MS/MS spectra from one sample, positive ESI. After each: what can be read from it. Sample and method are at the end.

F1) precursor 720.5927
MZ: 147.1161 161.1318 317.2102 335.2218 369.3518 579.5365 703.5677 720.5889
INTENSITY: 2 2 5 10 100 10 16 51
[M+NH4]+ of C47H74O4; best candidate, uncertain: CCCCCC(O)C=CC1C(=O)C=CC1CC=CCCCC(=O)OC1CCC2(C)C(=CCC3C2CCC2(C)C(C(C)CCCC(C)C)CCC32)C1. Class: Steroids and steroid derivatives. Observed at 8.8 min.
Candidates for C47H74O4 [M+NH4]+, with the chance of each: CCCCCC(O)C=CC1C(=O)C=CC1CC=CCCCC(=O)OC1CCC2(C)C(=CCC3C2CCC2(C)C(C(C)CCCC(C)C)CCC32)C1 (0.62); other (0.38)
Peak assignments: m/z 317.2102 C20H29O3+; m/z 335.2218 C20H31O4+; m/z 369.3518 C27H45+; m/z 579.5365 C37H71O4+; m/z 703.5677 C47H75O4+ loss of NH3; m/z 720.5889 precursor

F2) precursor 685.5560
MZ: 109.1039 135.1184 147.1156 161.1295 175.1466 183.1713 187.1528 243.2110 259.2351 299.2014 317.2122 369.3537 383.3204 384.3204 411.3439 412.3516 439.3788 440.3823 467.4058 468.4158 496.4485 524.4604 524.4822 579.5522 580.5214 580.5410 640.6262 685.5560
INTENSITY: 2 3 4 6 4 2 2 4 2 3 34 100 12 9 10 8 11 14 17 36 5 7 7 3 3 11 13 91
Best ion formula, uncertain: C45H74NaO3+. Another ion of the same compound would help confirm this. Observed at 9.2 min.
Peak assignments: m/z 317.2122 C20H29O3+; m/z 369.3537 C27H45+; m/z 685.5560 precursor

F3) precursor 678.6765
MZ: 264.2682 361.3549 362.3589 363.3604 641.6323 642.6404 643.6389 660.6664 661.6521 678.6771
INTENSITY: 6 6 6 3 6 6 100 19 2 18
Tentatively the lipid Cer 44:1;O2 (C44H87NO3, [M+H]+). Observed at 9.2 min.
Peak assignments: m/z 264.2682 C18H34N+; m/z 643.6389 C44H83O2+ loss of H2O + NH3; m/z 660.6664 C44H86NO2+ loss of H2O; m/z 678.6771 precursor

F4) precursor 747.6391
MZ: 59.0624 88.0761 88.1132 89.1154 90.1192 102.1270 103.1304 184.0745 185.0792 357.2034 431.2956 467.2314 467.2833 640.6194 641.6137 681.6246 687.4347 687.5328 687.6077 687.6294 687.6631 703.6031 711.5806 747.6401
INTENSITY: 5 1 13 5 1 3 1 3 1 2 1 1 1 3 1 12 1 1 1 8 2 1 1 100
Best ion formula, uncertain: C49H83N2O3+. Another ion of the same compound would help confirm this. Observed at 9.2 min.
Peak assignments: m/z 88.0761 C4H10NO+; m/z 88.1132 C5H14N+; m/z 102.1270 C6H16N+; m/z 184.0745 C12H10NO+; m/z 681.6246 C45H81N2O2+ loss of C4H2O; m/z 687.6077 C48H79O2+ loss of CH4N2O; m/z 703.6031 C48H79O3+ loss of CH4N2; m/z 747.6401 precursor

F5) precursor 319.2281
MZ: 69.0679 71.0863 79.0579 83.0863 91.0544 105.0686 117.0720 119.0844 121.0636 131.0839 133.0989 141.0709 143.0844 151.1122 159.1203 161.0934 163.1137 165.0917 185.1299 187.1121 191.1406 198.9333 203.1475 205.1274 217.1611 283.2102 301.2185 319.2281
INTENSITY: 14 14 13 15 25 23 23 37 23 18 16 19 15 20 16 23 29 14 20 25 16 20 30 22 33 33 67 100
The ion is C20H31O3+. Observed at 9.4 min.

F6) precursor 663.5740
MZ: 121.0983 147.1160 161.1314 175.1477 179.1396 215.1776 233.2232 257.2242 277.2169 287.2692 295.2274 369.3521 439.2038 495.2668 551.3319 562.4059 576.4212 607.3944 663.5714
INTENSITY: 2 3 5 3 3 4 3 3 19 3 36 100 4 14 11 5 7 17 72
Likely formula C45H74O3 ([M+H]+, ion C45H75O3+). Class: Steroids and steroid derivatives. Observed at 9.5 min.
Candidates for C45H74O3 [M+H]+, with the chance of each: CCCCCc1oc(CCCCCCC(=O)OC2CCC3(C)C(=CCC4C3CCC3(C)C(C(C)CCCC(C)C)CCC43)C2)c(C)c1C (0.14); other (0.86)
Peak assignments: m/z 161.1314 C12H17+; m/z 277.2169 C18H29O2+; m/z 295.2274 C18H31O3+; m/z 369.3521 C27H45+; m/z 663.5714 precursor

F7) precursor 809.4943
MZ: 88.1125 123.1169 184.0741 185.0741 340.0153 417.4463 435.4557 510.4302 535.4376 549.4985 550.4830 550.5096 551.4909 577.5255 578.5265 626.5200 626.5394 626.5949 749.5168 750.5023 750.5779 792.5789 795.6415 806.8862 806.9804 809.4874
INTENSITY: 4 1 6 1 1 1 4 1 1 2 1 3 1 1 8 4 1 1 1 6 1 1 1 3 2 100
By mass alone: 123.1169 C9H15+, 88.1125 C5H14N+. Observed at 9.5 min.

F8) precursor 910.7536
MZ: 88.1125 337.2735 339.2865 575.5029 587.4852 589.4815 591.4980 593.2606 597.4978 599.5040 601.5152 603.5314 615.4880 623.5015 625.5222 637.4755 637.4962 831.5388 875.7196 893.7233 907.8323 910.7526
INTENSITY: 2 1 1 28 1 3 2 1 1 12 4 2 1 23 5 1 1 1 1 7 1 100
Likely formula C57H96O7 ([M+NH4]+, ion C57H100NO7+). Class: Glycerolipids. Observed at 9.6 min.
Peak assignments: m/z 337.2735 C21H37O3+; m/z 339.2865 C21H39O3+; m/z 575.5029 C37H67O4+; m/z 589.4815 C37H65O5+; m/z 591.4980 C37H67O5+; m/z 599.5040 C39H67O4+; m/z 601.5152 C39H69O4+; m/z 603.5314 C39H71O4+; m/z 623.5015 C41H67O4+; m/z 625.5222 C41H69O4+; m/z 893.7233 C57H97O7+ loss of NH3; m/z 910.7526 precursor

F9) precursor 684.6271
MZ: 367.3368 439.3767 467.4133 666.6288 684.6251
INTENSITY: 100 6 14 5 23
Best ion formula, uncertain: C45H82NO3+. Observed at 9.7 min.
Candidates for C45H78O3 [M+NH4]+, with the chance of each: CCCCCCCCC=CCCCCCCCC(=O)OC1CC(O)CC2=CCC3C4CCC(C(C)CCCC(C)C)C4(C)CCC3C21C (0.17); CCCCCCCCC=CCCCCCCCC(=O)OC1CCC2(C)C(=CC(O)C3C2CCC2(C)C(C(C)CCCC(C)C)CCC32)C1 (0.12); CCCCCCCCC=CCCCCCCCC(=O)OC1C=C2CC(O)CCC2(C)C2CCC3(C)C(C(C)CCCC(C)C)CCC3C12 (0.10); other (0.61)
Peak assignments: m/z 367.3368 C27H43+; m/z 684.6251 precursor

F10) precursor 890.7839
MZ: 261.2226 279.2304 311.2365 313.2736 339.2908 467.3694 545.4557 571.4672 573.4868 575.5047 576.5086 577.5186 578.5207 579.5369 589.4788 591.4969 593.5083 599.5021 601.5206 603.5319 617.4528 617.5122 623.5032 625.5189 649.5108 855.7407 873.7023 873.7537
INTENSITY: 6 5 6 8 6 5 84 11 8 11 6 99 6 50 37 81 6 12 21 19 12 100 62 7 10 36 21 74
Likely formula C55H100O7 ([M+NH4]+, ion C55H104NO7+). Class: Glycerolipids. Observed at 9.7 min.
Peak assignments: m/z 261.2226 C18H29O+; m/z 279.2304 C18H31O2+; m/z 311.2365 C22H31O+; m/z 313.2736 C19H37O3+; m/z 339.2908 C21H39O3+; m/z 545.4557 C35H61O4+; m/z 573.4868 C37H65O4+; m/z 575.5047 C37H67O4+; m/z 577.5186 C37H69O4+; m/z 579.5369 C37H71O4+; m/z 589.4788 C37H65O5+; m/z 591.4969 C37H67O5+; m/z 601.5206 C39H69O4+; m/z 603.5319 C39H71O4+; m/z 617.5122 C39H69O5+; m/z 855.7407 C55H99O6+ loss of H2O + NH3; m/z 873.7537 C55H101O7+ loss of NH3

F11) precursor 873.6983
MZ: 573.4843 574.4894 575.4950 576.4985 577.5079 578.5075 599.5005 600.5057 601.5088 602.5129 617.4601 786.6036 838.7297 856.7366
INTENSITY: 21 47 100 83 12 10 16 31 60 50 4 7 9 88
The ion is C55H94NaO6+. Another ion of the same compound would help confirm this. Observed at 10.0 min.

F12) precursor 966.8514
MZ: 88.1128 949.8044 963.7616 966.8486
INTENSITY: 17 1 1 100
Best ion formula, uncertain: C62H112NO6+. Observed at 10.1 min.

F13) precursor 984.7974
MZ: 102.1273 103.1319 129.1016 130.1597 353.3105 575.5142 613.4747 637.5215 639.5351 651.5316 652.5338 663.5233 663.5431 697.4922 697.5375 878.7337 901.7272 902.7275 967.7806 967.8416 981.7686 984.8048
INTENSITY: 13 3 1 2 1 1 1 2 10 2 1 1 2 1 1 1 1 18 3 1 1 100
Best ion formula, uncertain: C64H104NO6+. What was isolated is the M+2 isotope of that ion. Observed at 10.2 min.

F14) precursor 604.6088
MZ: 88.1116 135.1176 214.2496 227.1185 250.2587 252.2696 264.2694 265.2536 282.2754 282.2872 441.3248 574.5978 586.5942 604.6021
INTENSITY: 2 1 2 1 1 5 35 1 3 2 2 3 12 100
Losses from the precursor: H2O to 586.5942. Formula candidates: C40H78NO2+, score 0.35. Observed at 10.3 min.

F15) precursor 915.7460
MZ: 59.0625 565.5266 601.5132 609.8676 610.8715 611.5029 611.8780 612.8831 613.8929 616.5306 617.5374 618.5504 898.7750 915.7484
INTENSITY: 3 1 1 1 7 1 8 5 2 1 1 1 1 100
The ion is C58H100NaO6+. Another ion of the same compound would help confirm this. Observed at 10.3 min.

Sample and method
Sample origin: Rattus norvegicus
Material: plasma
Method: RP LC-QTOF
Title: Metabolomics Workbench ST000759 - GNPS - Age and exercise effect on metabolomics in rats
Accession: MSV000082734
